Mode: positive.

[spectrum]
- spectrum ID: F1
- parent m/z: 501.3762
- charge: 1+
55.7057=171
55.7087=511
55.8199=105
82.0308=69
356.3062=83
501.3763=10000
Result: The ion is C26H54NaO7+. This ion alone may not settle the call. tR 15.0 min. Energy setting: 30.

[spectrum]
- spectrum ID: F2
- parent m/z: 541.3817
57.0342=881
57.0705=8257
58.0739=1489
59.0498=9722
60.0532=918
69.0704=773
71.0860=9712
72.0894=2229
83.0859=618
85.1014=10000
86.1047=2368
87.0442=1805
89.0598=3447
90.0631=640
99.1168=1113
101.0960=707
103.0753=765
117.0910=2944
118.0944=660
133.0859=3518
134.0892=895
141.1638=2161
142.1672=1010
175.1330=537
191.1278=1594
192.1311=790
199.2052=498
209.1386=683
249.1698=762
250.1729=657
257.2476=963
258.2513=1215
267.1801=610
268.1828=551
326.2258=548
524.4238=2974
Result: By mass alone: 141.1638 C10H21+, 117.0910 C6H13O2+, 103.0753 C5H11O2+, 101.0960 C6H13O+, 99.1168 C7H15+, 89.0598 C4H9O2+, 87.0442 C4H7O2+, 85.1014 C6H13+, 83.0859 C6H11+, 71.0860 C5H11+, 69.0704 C5H9+, 59.0498 C3H7O+, 57.0705 C4H9+. Formula: undetermined. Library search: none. The spectrum may be mixed. tR 15.0 min. Energy setting: 30.

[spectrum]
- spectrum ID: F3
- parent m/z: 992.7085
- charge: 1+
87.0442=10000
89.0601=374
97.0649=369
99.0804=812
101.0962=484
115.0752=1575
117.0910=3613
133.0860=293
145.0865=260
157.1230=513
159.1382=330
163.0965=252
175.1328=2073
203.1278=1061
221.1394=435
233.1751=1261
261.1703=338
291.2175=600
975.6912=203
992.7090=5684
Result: By mass alone: 157.1230 C9H17O2+, 117.0910 C6H13O2+, 115.0752 C6H11O2+, 99.0804 C6H11O+, 87.0442 C4H7O2+. Formula: undetermined. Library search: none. tR 15.0 min. Energy setting: 30.

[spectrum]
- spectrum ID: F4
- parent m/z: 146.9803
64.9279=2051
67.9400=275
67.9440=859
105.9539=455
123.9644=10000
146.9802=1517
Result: Probably not a sample metabolite as such: magnesium adduct ion, MgC2H4N2O2Cl+. tR 15.0 min. Energy setting: 30.

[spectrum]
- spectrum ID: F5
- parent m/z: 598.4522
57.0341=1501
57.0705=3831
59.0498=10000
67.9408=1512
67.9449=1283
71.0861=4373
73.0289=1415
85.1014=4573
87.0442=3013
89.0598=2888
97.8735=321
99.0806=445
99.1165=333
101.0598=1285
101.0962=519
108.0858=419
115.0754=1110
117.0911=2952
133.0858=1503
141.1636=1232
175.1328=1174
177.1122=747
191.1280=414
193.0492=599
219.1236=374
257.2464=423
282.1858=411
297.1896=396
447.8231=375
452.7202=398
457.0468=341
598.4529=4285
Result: Likely formula C30H60O10 ([M+NH4]+, ion C30H64NO10+). The spectrum may be mixed. tR 15.0 min. Energy setting: 30.
Peak formulas, by exact mass: 57.0341 C3H5O+ | 57.0705 C4H9+ | 59.0498 C3H7O+ | 71.0861 C5H11+ | 73.0289 C3H5O2+ | 85.1014 C6H13+ | 87.0442 C4H7O2+ | 89.0598 C4H9O2+ | 99.0806 C6H11O+ | 101.0598 C5H9O2+ | 101.0962 C6H13O+ | 115.0754 C6H11O2+ | 117.0911 C6H13O2+ | 141.1636 C10H21+ | 175.1328 C9H19O3+ | 177.1122 C8H17O4+ | 191.1280 C9H19O4+ | 193.0492 C10H9O4+ | 282.1858 C19H24NO+ | 598.4529 C30H64NO10+ precursor

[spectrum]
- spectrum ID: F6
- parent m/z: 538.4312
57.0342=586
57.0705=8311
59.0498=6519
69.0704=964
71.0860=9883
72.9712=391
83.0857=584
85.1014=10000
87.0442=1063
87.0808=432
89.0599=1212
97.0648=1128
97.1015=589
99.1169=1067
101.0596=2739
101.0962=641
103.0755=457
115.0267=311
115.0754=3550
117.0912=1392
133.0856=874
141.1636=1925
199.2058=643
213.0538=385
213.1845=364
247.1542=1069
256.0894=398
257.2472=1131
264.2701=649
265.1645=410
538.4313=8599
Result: Likely formula C28H56O8 ([M+NH4]+, ion C28H60NO8+). Likely class: Organooxygen compounds. tR 15.0 min. Energy setting: 30.
Peak formulas, by exact mass: 57.0342 C3H5O+ | 57.0705 C4H9+ | 59.0498 C3H7O+ | 69.0704 C5H9+ | 71.0860 C5H11+ | 83.0857 C6H11+ | 85.1014 C6H13+ | 87.0442 C4H7O2+ | 87.0808 C5H11O+ | 97.0648 C6H9O+ | 97.1015 C7H13+ | 99.1169 C7H15+ | 101.0596 C5H9O2+ | 101.0962 C6H13O+ | 103.0755 C5H11O2+ | 115.0754 C6H11O2+ | 117.0912 C6H13O2+ | 141.1636 C10H21+ | 199.2058 C13H27O+ | 247.1542 C12H23O5+ | 257.2472 C16H33O2+ | 265.1645 C12H25O6+ | 538.4313 C28H60NO8+ precursor

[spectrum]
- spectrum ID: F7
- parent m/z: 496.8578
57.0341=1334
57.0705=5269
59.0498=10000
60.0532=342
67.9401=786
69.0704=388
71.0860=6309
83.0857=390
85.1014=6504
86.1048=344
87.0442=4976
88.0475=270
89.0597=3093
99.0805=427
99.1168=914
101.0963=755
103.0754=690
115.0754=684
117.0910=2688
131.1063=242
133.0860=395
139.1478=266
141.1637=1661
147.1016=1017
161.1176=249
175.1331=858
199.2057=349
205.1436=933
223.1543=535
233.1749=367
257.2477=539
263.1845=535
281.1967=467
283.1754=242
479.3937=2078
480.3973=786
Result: By mass alone: 147.1016 C7H15O3+, 141.1637 C10H21+, 117.0910 C6H13O2+, 115.0754 C6H11O2+, 103.0754 C5H11O2+, 101.0963 C6H13O+, 99.1168 C7H15+, 89.0597 C4H9O2+, 87.0442 C4H7O2+, 85.1014 C6H13+, 71.0860 C5H11+, 59.0498 C3H7O+, 57.0705 C4H9+, 57.0341 C3H5O+. Formula: undetermined. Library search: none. The spectrum may be mixed. tR 15.0 min. Energy setting: 30.

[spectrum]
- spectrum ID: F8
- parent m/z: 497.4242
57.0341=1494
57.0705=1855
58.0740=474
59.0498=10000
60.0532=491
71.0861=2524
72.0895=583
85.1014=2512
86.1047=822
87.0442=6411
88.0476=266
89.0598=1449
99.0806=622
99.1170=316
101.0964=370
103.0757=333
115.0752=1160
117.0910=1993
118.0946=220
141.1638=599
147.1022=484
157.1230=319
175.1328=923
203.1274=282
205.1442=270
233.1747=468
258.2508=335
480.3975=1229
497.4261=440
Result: Likely formula C26H54O7 ([M+NH4]+, ion C26H58NO7+). The selected precursor is its M+1 isotope peak. The spectrum may be mixed. tR 15.0 min. Energy setting: 30.

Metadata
Instrument: Thermo Scientific Q Exactive Plus
Repository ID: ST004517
